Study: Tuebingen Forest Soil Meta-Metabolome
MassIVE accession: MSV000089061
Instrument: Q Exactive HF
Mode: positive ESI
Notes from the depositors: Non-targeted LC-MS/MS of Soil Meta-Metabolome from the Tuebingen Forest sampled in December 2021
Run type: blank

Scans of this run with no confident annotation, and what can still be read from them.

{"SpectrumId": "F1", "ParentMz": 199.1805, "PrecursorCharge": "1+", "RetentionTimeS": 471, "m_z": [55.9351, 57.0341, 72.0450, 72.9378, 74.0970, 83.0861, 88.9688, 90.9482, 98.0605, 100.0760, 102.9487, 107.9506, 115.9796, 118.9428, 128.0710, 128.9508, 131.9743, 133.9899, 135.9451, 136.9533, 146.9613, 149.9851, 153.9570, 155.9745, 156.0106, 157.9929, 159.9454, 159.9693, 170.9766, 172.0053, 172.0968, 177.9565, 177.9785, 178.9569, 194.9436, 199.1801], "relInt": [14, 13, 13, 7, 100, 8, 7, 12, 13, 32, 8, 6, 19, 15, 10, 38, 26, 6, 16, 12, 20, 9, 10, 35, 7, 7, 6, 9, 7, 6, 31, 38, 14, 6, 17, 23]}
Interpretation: The ion is C11H23N2O+. This scan alone may not settle the call. Much of the strong signal is not assigned to this ion.

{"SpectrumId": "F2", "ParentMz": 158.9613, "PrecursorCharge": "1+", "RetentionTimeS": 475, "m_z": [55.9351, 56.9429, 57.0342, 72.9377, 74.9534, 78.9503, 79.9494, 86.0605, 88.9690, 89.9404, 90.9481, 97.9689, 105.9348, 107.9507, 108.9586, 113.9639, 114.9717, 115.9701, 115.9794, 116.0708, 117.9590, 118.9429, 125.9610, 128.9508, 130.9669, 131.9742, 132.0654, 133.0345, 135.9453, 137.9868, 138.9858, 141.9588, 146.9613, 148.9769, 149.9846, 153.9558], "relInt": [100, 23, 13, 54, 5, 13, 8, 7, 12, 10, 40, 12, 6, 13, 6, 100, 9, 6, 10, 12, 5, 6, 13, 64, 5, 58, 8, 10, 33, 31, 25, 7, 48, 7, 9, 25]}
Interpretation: Reads as inorganic or metal-containing ion.

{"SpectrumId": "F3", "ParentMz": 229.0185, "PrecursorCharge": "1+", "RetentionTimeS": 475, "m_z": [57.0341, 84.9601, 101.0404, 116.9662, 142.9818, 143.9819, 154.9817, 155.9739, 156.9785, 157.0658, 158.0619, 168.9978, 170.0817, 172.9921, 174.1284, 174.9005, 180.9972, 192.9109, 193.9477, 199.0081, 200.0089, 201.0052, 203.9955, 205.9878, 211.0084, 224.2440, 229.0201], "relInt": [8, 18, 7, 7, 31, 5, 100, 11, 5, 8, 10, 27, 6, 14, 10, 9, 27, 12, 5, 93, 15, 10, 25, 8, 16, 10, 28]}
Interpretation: Losses from the precursor: H2O to 211.0084, CH2O to 199.0081, C2H4O2 to 168.9978. No confident formula. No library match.

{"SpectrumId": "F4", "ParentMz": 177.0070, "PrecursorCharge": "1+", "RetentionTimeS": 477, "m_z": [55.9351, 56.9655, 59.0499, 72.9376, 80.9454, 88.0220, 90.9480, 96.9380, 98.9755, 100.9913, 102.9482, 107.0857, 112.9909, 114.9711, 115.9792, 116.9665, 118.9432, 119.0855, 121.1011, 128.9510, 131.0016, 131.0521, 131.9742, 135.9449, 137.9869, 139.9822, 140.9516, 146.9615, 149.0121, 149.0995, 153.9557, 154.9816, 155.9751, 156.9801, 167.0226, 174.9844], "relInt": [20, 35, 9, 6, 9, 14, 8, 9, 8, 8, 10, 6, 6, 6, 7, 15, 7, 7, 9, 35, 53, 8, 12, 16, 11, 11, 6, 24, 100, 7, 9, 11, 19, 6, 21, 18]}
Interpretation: Losses from the precursor: CO to 149.0121, CH2O2 to 131.0016. No confident formula. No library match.

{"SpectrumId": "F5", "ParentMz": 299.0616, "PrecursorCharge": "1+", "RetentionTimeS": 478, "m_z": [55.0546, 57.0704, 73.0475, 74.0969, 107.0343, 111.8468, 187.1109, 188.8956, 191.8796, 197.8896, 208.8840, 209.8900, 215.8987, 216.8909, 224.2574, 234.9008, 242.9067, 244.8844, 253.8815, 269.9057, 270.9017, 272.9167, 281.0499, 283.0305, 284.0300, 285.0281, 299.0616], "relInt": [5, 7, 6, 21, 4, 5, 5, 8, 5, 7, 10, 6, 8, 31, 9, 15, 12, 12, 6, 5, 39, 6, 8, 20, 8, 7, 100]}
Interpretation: Reads as inorganic or metal-containing ion.

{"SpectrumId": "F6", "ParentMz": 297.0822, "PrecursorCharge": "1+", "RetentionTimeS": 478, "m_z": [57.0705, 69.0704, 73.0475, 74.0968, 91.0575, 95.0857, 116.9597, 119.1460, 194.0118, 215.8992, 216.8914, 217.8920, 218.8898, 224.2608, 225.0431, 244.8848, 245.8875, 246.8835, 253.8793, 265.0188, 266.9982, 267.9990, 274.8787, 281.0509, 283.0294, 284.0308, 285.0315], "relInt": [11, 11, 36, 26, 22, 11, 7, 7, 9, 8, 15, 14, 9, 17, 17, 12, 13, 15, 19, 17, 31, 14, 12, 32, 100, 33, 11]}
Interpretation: Fragments with one fitting formula: 95.0857 C7H11+, 74.0968 C4H12N+, 69.0704 C5H9+, 57.0705 C4H9+. No confident formula. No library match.

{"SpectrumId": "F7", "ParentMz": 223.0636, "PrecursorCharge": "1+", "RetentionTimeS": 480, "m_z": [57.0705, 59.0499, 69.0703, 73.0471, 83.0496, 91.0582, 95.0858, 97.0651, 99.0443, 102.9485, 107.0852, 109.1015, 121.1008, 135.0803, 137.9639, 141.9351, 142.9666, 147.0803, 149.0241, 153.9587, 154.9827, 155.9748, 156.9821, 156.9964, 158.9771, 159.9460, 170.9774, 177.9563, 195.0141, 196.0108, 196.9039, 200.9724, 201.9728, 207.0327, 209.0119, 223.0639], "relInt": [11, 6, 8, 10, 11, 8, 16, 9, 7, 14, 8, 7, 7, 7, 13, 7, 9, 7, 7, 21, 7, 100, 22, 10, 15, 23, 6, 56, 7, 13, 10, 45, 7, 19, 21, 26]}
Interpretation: Probably not a sample metabolite as such: chromium adduct ion, CrC6H19O5+.

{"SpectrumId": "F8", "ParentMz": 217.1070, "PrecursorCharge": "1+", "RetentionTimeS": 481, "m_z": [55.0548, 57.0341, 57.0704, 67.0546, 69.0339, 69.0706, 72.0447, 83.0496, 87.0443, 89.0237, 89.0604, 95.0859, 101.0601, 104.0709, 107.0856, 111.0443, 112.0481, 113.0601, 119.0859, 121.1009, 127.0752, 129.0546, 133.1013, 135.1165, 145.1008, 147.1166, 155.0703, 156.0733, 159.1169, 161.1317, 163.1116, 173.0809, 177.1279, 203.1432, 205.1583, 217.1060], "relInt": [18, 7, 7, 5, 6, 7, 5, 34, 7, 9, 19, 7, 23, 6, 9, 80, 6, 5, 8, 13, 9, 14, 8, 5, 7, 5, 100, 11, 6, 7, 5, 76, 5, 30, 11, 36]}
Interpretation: Tentative composition C10H17O5+. This scan alone may not settle the call.
Chance of each structure: Lactone G (AA-DEG), O=C1CCCCC(=O)OCCOCCO1 as [M+H]+: 0.14; bis(2-hydroxyethyl) hexanedioate, O=C(CCCCC(=O)OCCO)OCCO as [M+H-H2O]+: 0.03; something else: 0.83
Peaks: m/z 55.0548 C4H7+ (loss of C6H10O5); m/z 57.0341 C3H5O+ (loss of C7H12O4); m/z 57.0704 C4H9+ (loss of C6H8O5); m/z 67.0546 C5H7+ (loss of C5H10O5); m/z 69.0339 C4H5O+ (loss of C6H12O4); m/z 69.0706 C5H9+ (loss of C5H8O5); m/z 83.0496 C5H7O+ (loss of C5H10O4); m/z 87.0443 C4H7O2+ (loss of C6H10O3); m/z 89.0237 C3H5O3+ (loss of C7H12O2); m/z 89.0604 C4H9O2+ (loss of C6H8O3); m/z 95.0859 C7H11+ (loss of C3H6O5); m/z 101.0601 C5H9O2+ (loss of C5H8O3); m/z 107.0856 C8H11+ (loss of C2H6O5); m/z 111.0443 C6H7O2+ (loss of C4H10O3); m/z 113.0601 C6H9O2+ (loss of C4H8O3); m/z 119.0859 C9H11+ (loss of CH6O5); m/z 121.1009 C9H13+ (loss of CH4O5); m/z 127.0752 C7H11O2+ (loss of C3H6O3); m/z 129.0546 C6H9O3+ (loss of C4H8O2); m/z 155.0703 C8H11O3+ (loss of C2H6O2); m/z 173.0809 C8H13O4+ (loss of C2H4O); m/z 217.1060 precursor

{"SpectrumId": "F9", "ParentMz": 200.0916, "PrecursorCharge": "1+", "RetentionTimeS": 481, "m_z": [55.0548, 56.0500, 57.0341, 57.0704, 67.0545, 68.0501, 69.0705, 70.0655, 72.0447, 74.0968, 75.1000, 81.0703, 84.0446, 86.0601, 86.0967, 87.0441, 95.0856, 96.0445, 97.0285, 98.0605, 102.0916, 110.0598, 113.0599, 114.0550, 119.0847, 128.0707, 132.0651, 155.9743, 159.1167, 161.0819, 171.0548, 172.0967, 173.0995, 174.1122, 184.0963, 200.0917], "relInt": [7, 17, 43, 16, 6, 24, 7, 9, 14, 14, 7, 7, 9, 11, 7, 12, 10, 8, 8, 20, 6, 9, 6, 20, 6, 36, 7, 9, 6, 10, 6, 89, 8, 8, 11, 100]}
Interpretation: Tentative composition C9H14NO4+.
Peaks: m/z 55.0548 C4H7+ (loss of C5H7NO4); m/z 56.0500 C3H6N+ (loss of C6H8O4); m/z 57.0341 C3H5O+ (loss of C6H9NO3); m/z 57.0704 C4H9+ (loss of C5H5NO4); m/z 67.0545 C5H7+ (loss of C4H7NO4); m/z 68.0501 C4H6N+ (loss of C5H8O4); m/z 69.0705 C5H9+ (loss of C4H5NO4); m/z 70.0655 C4H8N+ (loss of C5H6O4); m/z 72.0447 C3H6NO+ (loss of C6H8O3); m/z 81.0703 C6H9+ (loss of C3H5NO4); m/z 84.0446 C4H6NO+ (loss of C5H8O3); m/z 86.0601 C4H8NO+ (loss of C5H6O3); m/z 86.0967 C5H12N+ (loss of C4H2O4); m/z 87.0441 C4H7O2+ (loss of C5H7NO2); m/z 95.0856 C7H11+ (loss of C2H3NO4); m/z 96.0445 C5H6NO+ (loss of C4H8O3); m/z 97.0285 C5H5O2+ (loss of C4H9NO2); m/z 98.0605 C5H8NO+ (loss of C4H6O3); m/z 102.0916 C5H12NO+ (loss of C4H2O3); m/z 110.0598 C6H8NO+ (loss of C3H6O3); m/z 113.0599 C6H9O2+ (loss of C3H5NO2); m/z 114.0550 C5H8NO2+ (loss of C4H6O2); m/z 128.0707 C6H10NO2+ (loss of C3H4O2); m/z 132.0651 C5H10NO3+ (loss of C4H4O); m/z 161.0819 C7H13O4+ (loss of C2HN); m/z 172.0967 C8H14NO3+ (loss of CO); m/z 200.0917 precursor

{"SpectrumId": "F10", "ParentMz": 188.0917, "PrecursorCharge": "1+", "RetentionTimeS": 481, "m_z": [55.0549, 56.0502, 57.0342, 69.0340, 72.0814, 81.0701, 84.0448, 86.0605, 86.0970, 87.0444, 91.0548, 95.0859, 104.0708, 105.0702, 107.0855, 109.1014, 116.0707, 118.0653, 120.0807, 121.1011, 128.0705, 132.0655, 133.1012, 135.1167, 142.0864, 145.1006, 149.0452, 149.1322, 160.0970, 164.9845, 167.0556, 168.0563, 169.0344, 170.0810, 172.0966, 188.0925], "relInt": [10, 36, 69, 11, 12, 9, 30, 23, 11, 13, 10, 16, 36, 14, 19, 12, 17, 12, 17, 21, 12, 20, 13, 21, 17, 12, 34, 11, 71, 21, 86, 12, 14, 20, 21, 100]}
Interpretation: Tentative composition C8H14NO4+.
Peaks: m/z 55.0549 C4H7+ (loss of C4H7NO4); m/z 56.0502 C3H6N+ (loss of C5H8O4); m/z 57.0342 C3H5O+ (loss of C5H9NO3); m/z 69.0340 C4H5O+ (loss of C4H9NO3); m/z 72.0814 C4H10N+ (loss of C4H4O4); m/z 81.0701 C6H9+ (loss of C2H5NO4); m/z 84.0448 C4H6NO+ (loss of C4H8O3); m/z 86.0605 C4H8NO+ (loss of C4H6O3); m/z 86.0970 C5H12N+ (loss of C3H2O4); m/z 87.0444 C4H7O2+ (loss of C4H7NO2); m/z 91.0548 C7H7+ (loss of CH7NO4); m/z 95.0859 C7H11+ (loss of CH3NO4); m/z 104.0708 C4H10NO2+ (loss of C4H4O2); m/z 116.0707 C5H10NO2+ (loss of C3H4O2); m/z 128.0705 C6H10NO2+ (loss of C2H4O2); m/z 132.0655 C5H10NO3+ (loss of C3H4O); m/z 142.0864 C7H12NO2+ (loss of CH2O2); m/z 160.0970 C7H14NO3+ (loss of CO); m/z 170.0810 C8H12NO3+ (loss of H2O); m/z 188.0925 precursor

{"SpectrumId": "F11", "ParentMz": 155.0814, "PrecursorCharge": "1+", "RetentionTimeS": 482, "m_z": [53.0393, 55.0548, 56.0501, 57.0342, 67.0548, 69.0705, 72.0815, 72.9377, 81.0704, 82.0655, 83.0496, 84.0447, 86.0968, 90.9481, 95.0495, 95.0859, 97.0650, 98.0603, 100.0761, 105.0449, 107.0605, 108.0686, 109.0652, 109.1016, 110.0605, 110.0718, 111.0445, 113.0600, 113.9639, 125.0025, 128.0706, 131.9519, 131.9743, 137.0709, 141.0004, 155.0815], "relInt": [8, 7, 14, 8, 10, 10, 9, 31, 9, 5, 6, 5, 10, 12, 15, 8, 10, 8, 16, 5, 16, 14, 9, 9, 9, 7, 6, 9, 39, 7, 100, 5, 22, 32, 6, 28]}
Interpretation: Ion C7H11N2O2+, likely [M+H]+ of C7H10N2O2; structure open.
Peaks: m/z 53.0393 C4H5+ (loss of C3H6N2O2); m/z 55.0548 C4H7+ (loss of C3H4N2O2); m/z 56.0501 C3H6N+ (loss of C4H5NO2); m/z 57.0342 C3H5O+ (loss of C4H6N2O); m/z 67.0548 C5H7+ (loss of C2H4N2O2); m/z 69.0705 C5H9+ (loss of C2H2N2O2); m/z 72.0815 C4H10N+ (loss of C3HNO2); m/z 81.0704 C6H9+ (loss of CH2N2O2); m/z 82.0655 C5H8N+ (loss of C2H3NO2); m/z 83.0496 C5H7O+ (loss of C2H4N2O); m/z 84.0447 C4H6NO+ (loss of C3H5NO); m/z 95.0495 C6H7O+ (loss of CH4N2O); m/z 97.0650 C6H9O+ (loss of CH2N2O); m/z 98.0603 C5H8NO+ (loss of C2H3NO); m/z 100.0761 C5H10NO+ (loss of C2HNO); m/z 105.0449 C6H5N2+ (loss of CH6O2); m/z 107.0605 C6H7N2+ (loss of CH4O2); m/z 108.0686 C6H8N2+•; m/z 110.0605 C6H8NO+ (loss of CH3NO); m/z 111.0445 C6H7O2+ (loss of CH4N2); m/z 113.0600 C6H9O2+ (loss of CH2N2); m/z 128.0706 C6H10NO2+ (loss of HCN); m/z 137.0709 C7H9N2O+ (loss of H2O); m/z 155.0815 precursor

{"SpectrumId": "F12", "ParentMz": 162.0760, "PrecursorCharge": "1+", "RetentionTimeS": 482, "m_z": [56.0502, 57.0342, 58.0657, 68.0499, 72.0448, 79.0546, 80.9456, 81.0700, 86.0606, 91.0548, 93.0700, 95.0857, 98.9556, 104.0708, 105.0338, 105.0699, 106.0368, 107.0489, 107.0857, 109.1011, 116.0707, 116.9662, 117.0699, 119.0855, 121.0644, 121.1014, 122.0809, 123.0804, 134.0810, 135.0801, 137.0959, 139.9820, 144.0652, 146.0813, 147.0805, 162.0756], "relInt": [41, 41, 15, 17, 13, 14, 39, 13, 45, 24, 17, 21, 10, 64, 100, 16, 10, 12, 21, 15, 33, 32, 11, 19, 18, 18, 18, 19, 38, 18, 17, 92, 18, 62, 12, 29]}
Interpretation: Ion C6H12NO4+, likely [M+H]+ of C6H11NO4; structure open. Much of the strong signal is not assigned to this ion.

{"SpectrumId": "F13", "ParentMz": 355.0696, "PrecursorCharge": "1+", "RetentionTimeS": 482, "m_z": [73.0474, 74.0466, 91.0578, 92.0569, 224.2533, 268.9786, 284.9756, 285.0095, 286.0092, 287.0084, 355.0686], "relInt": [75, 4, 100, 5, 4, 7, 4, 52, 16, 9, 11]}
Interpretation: Reads as siloxane background ion.

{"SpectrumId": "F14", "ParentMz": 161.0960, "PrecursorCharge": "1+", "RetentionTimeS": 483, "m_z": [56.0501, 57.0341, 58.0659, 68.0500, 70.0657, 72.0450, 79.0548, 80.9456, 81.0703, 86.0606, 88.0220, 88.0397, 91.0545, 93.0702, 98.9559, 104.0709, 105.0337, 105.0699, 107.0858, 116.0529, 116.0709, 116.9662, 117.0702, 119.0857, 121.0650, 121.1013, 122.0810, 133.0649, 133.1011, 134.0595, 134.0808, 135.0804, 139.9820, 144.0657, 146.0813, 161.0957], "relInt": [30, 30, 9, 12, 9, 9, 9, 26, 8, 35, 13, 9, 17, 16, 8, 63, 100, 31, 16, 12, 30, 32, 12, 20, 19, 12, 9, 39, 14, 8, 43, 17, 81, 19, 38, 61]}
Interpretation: Tentative composition C11H13O+.

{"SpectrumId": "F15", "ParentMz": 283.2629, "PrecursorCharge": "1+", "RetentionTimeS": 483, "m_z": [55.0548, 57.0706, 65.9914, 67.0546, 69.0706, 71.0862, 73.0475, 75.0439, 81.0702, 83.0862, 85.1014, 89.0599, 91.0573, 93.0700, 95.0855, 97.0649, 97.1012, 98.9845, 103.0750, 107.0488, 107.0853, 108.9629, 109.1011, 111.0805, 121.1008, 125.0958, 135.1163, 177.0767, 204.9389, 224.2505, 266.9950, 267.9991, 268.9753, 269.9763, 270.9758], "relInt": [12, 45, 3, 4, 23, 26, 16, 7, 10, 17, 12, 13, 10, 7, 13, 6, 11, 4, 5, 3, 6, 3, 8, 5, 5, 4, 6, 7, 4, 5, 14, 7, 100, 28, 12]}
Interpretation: The ion is C18H35O2+. Class: Fatty Acyls.
Peaks: m/z 55.0548 C4H7+; m/z 57.0706 C4H9+; m/z 69.0706 C5H9+; m/z 71.0862 C5H11+; m/z 75.0439 C3H7O2+; m/z 81.0702 C6H9+; m/z 83.0862 C6H11+; m/z 85.1014 C6H13+ (loss of C12H22O2); m/z 93.0700 C7H9+ (loss of C11H26O2); m/z 95.0855 C7H11+ (loss of C11H24O2); m/z 97.0649 C6H9O+ (loss of C12H26O); m/z 97.1012 C7H13+ (loss of C11H22O2); m/z 103.0750 C5H11O2+ (loss of C13H24); m/z 107.0853 C8H11+ (loss of C10H24O2); m/z 109.1011 C8H13+ (loss of C10H22O2); m/z 111.0805 C7H11O+ (loss of C11H24O); m/z 121.1008 C9H13+ (loss of C9H22O2); m/z 125.0958 C8H13O+ (loss of C10H22O); m/z 135.1163 C10H15+ (loss of C8H20O2)

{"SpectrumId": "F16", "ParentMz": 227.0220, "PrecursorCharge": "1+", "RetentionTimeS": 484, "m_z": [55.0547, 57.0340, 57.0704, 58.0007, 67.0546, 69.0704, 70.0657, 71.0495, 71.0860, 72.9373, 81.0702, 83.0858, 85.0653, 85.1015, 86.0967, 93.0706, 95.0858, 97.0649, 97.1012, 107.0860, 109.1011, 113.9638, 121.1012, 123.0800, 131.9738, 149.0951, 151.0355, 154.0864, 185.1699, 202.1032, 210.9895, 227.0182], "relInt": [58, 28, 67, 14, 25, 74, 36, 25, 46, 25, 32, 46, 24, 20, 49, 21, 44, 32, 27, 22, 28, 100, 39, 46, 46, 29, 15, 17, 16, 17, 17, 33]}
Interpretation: Fragments with one fitting formula: 85.0653 C5H9O+, 71.0860 C5H11+, 71.0495 C4H7O+, 69.0704 C5H9+, 67.0546 C5H7+, 57.0704 C4H9+, 57.0340 C3H5O+, 55.0547 C4H7+. No confident formula. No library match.
